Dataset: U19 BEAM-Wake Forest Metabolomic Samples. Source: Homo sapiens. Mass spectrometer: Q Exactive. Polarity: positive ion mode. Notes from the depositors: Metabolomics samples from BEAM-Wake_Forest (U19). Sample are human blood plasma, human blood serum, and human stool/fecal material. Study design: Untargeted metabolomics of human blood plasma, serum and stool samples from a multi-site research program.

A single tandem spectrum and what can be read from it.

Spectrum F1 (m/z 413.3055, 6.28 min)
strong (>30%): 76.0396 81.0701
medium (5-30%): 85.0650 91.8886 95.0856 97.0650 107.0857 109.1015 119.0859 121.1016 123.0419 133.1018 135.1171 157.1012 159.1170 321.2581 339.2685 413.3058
Ion formula C27H41O3+; adduct and structure open. This scan alone may not settle the call.
Assigned peaks: 413.3058 = precursor; 339.2685 = C24H35O+ (loss of C3H6O2); 321.2581 = C24H33+ (loss of C3H8O3); 159.1170 = C12H15+; 157.1012 = C12H13+; 135.1171 = C10H15+; 133.1018 = C10H13+; 121.1016 = C9H13+; 119.0859 = C9H11+; 109.1015 = C8H13+; 107.0857 = C8H11+; 97.0650 = C6H9O+; 95.0856 = C7H11+; 85.0650 = C5H9O+; 81.0701 = C6H9+
